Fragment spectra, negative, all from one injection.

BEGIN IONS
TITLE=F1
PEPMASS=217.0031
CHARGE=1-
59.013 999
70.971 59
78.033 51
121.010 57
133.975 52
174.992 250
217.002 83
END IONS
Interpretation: Neutral losses: C2H2O to 174.992. Formula candidates: C4H11O6P2-, score 0.17. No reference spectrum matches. It comes off at 974 s. CE 35.

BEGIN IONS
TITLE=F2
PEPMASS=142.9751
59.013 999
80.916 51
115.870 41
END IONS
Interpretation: Best ion formula, uncertain: C2H4ClO5-. This ion alone may not settle the call. The spectrum may be mixed. It comes off at 974 s. CE 35.

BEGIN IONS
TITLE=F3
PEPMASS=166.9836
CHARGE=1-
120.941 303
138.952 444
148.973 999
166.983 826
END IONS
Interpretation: Likely iron adduct ion: FeC3H11O2S-. It comes off at 974 s. CE 35.

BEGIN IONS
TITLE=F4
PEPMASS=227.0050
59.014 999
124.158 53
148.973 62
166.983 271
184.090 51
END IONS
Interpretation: Neutral losses: C2H4O2 to 166.983. Formula candidates: C8H8N2O2PS-, score 0.08. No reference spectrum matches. It comes off at 974 s. CE 35.

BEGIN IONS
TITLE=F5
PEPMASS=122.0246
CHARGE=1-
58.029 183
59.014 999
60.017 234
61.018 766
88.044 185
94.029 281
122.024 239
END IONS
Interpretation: Likely formula C6H5NO2 ([M-H]-, ion C6H4NO2-). It comes off at 974 s. CE 35.

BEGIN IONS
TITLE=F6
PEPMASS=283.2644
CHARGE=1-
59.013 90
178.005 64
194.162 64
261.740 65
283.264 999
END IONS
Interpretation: Likely formula C18H36O2 ([M-H]-, ion C18H35O2-). It comes off at 975 s. CE 35.

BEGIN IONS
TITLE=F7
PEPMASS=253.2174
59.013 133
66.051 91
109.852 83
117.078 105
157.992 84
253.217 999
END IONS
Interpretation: Likely formula C16H30O2 ([M-H]-, ion C16H29O2-). It comes off at 975 s. CE 35.

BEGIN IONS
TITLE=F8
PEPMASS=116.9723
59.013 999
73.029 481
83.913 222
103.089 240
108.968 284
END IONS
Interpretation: Formula: undetermined. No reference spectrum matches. It comes off at 975 s. CE 35.

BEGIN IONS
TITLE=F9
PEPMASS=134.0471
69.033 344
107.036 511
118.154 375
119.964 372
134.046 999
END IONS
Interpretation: Best ion formula, uncertain: C5H4N5-. It comes off at 976 s. CE 35.

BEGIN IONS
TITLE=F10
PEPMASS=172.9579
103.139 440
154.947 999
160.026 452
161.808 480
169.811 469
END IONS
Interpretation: Reads as inorganic or metal-containing ion. It comes off at 976 s. CE 35.

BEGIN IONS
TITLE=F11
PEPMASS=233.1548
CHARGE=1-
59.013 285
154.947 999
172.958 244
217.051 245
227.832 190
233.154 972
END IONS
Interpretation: Best ion formula, uncertain: C15H21O2-. This scan alone may not settle the call. Much of the strong signal is not assigned to this ion. It comes off at 976 s. CE 35.

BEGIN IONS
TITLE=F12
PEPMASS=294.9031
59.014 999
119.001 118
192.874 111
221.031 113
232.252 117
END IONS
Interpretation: Likely salt cluster ion: C4H6O8ClK2-. This scan alone may not settle the call. It comes off at 977 s. CE 35.

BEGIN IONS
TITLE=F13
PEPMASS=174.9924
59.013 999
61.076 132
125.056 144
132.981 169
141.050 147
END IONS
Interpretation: Neutral losses: C2H2O to 132.981. Formula: undetermined. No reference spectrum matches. It comes off at 978 s. CE 35.

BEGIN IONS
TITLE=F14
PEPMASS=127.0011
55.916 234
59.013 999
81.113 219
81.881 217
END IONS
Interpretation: Likely formula C3H6O4 ([M+Na-2H]-, ion C3H4NaO4-). This ion alone may not settle the call. It comes off at 978 s. CE 35.
Fragment ions: 59.013 C2H3O2-

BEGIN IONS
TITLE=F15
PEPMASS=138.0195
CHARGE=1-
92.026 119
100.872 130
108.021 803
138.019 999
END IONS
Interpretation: Likely formula C6H5NO3 ([M-H]-, ion C6H4NO3-). It comes off at 979 s. CE 35.

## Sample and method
Organism: Vibrio cholerae
MS platform: Thermo Fusion Orbitrap
Method: hilic neg
Strain: N16961 background
Material: bacterial cells
Sample: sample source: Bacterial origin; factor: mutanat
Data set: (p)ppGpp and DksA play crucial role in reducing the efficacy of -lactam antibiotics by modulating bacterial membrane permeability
